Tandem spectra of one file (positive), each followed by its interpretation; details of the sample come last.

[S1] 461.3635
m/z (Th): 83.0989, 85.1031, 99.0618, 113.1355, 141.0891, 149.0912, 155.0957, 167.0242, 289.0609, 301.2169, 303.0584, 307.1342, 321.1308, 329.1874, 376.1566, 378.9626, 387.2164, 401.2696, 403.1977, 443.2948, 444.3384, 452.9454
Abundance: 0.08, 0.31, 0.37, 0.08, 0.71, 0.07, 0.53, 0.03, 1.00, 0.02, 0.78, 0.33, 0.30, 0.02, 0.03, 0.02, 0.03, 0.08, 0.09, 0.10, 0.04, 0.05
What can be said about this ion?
Ion formula probably C29H49O4+. Another ion of the same compound would help confirm this. Much of the strong signal is not assigned to this ion. tR 34.0 min.

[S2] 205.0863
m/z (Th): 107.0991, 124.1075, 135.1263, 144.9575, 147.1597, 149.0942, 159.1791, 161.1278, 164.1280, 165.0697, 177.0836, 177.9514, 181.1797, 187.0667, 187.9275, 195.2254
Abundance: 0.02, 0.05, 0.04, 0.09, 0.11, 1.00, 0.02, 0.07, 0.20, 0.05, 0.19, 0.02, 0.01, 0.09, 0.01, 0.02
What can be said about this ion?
Ion formula probably C12H13O3+. This scan alone may not settle the call. Much of the strong signal is not assigned to this ion. tR 33.9 min.

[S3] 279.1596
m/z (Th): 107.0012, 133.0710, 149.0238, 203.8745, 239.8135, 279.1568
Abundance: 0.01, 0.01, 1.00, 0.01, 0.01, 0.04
label: -, -, C8H5O3+, -, -, precursor
What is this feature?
Ion C16H23O4+, likely [M+H]+ of C16H22O4; structure open. Estimated probability 0.78. tR 32.7 min.
Candidates for C16H22O4 [M+H]+, with the chance of each: 0.30 Dibutyl phthalate, CCCCOC(=O)c1ccccc1C(=O)OCCCC | 0.08 Diisobutyl phthalate, CC(C)COC(=O)c1ccccc1C(=O)OCC(C)C | 0.07 Octyl hydrogen phthalate, CCCCCCCCOC(=O)c1ccccc1C(=O)O | 0.55 something else

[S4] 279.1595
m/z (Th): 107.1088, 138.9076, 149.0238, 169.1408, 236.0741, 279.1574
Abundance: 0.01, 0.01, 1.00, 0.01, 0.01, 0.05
label: -, -, C8H5O3+, -, -, precursor
What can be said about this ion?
Ion C16H23O4+, likely [M+H]+ of C16H22O4; structure open. Likely class: Benzene and substituted derivatives. Estimated probability 0.80. tR 33.4 min.
Candidates for C16H22O4 [M+H]+, with the chance of each: 0.30 Dibutyl phthalate, CCCCOC(=O)c1ccccc1C(=O)OCCCC | 0.07 Diisobutyl phthalate, CC(C)COC(=O)c1ccccc1C(=O)OCC(C)C | 0.07 Octyl hydrogen phthalate, CCCCCCCCOC(=O)c1ccccc1C(=O)O | 0.56 something else

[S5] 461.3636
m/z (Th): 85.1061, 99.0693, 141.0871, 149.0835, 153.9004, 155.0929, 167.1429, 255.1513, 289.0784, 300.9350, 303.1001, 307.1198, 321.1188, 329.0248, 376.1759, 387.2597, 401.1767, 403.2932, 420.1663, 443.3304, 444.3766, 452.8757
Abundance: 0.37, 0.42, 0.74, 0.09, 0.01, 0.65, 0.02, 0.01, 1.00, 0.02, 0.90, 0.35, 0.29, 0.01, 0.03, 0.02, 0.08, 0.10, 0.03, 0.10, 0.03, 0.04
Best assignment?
Ion formula probably C29H49O4+. This scan alone may not settle the call. Much of the strong signal is not assigned to this ion. tR 32.9 min.

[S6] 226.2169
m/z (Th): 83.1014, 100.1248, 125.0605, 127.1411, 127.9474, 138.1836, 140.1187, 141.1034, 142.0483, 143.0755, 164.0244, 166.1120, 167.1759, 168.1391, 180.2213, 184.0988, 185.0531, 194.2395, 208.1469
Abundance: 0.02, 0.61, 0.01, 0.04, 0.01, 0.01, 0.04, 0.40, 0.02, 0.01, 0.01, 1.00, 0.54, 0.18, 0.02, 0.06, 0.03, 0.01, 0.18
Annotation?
Ion formula probably C14H28NO+. This scan alone may not settle the call. tR 32.6 min.

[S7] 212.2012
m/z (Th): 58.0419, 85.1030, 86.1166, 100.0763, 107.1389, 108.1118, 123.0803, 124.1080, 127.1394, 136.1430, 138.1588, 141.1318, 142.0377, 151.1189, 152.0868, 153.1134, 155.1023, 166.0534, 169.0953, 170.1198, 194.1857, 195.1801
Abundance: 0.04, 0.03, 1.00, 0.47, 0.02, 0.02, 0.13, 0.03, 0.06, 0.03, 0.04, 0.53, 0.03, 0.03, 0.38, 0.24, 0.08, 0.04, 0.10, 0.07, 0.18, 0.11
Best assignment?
Ion formula probably C13H26NO+. Much of the strong signal is not assigned to this ion. tR 33.4 min.

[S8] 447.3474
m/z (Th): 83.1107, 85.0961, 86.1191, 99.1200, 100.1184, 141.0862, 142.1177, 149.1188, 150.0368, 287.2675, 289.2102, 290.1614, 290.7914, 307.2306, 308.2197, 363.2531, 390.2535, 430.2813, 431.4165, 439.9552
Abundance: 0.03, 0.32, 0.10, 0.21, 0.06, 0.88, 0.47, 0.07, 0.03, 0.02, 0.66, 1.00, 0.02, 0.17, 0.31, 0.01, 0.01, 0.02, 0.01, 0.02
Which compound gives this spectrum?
Ion formula probably C28H47O4+. This scan alone may not settle the call. Much of the strong signal is not assigned to this ion. tR 33.5 min.

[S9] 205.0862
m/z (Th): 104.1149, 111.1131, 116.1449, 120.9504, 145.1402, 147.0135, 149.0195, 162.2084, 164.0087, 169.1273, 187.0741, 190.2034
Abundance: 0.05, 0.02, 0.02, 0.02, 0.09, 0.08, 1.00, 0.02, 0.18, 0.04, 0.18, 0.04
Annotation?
Ion formula probably C12H13O3+. This scan alone may not settle the call. Much of the strong signal is not assigned to this ion. tR 33.5 min.

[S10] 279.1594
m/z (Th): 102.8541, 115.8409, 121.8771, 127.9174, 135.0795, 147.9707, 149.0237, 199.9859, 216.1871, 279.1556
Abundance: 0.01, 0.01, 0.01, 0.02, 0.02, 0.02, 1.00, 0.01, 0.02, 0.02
label: -, -, -, -, -, -, C8H5O3+, -, -, -
Which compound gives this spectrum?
Ion C16H23O4+, likely [M+H]+ of C16H22O4; structure open. Estimated probability 0.84. tR 33.0 min.
Candidates for C16H22O4 [M+H]+, with the chance of each: 0.35 Dibutyl phthalate, CCCCOC(=O)c1ccccc1C(=O)OCCCC | 0.07 Diisobutyl phthalate, CC(C)COC(=O)c1ccccc1C(=O)OCC(C)C | 0.06 Octyl hydrogen phthalate, CCCCCCCCOC(=O)c1ccccc1C(=O)O | 0.52 something else

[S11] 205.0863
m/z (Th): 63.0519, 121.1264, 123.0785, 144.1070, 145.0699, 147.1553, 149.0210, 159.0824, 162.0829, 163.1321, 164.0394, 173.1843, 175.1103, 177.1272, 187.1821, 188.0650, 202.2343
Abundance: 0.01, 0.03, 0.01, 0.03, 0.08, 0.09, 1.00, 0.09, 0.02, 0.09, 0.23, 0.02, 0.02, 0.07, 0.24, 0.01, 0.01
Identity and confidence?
Ion formula probably C12H13O3+. This scan alone may not settle the call. Much of the strong signal is not assigned to this ion. tR 32.8 min.

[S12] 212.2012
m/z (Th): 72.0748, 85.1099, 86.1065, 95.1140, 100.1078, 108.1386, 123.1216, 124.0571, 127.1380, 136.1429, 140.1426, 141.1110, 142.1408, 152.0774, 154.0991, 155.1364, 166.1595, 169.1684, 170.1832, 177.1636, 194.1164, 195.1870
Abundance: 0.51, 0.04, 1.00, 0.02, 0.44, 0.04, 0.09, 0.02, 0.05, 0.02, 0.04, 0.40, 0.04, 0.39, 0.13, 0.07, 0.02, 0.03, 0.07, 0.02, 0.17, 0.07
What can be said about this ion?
Ion formula probably C13H26NO+. Much of the strong signal is not assigned to this ion. tR 33.0 min.

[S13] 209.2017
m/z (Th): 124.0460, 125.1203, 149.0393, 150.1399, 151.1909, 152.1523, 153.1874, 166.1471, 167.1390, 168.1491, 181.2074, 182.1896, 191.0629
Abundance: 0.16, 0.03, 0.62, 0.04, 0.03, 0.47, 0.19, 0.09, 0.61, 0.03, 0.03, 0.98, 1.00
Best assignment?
Ion formula probably C13H25N2+. This scan alone may not settle the call. tR 33.1 min.

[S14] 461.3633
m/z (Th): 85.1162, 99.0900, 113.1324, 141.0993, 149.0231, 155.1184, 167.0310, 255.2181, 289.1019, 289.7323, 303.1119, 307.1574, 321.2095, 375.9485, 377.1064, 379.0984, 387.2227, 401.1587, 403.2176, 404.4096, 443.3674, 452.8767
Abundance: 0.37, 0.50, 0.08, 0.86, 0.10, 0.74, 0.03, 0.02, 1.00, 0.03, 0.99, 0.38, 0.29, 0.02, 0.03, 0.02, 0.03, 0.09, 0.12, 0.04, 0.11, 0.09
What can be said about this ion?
Ion formula probably C29H49O4+. Another ion of the same compound would help confirm this. Much of the strong signal is not assigned to this ion. tR 33.2 min.

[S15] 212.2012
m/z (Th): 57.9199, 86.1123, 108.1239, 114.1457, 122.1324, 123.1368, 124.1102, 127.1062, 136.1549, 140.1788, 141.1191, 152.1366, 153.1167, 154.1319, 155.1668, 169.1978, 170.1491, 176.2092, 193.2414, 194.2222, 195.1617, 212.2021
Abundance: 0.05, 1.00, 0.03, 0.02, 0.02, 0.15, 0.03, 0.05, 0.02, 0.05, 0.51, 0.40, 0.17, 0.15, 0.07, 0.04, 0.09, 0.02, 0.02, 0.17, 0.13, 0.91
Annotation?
Ion formula probably C13H26NO+. Much of the strong signal is not assigned to this ion. tR 34.0 min.

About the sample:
Species: Homo sapiens
MS platform: LTQ Velos ETD
Clinical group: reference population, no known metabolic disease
Method: LC-MS/MS lipidomics, positive mode
Material: cerebrospinal fluid
Study: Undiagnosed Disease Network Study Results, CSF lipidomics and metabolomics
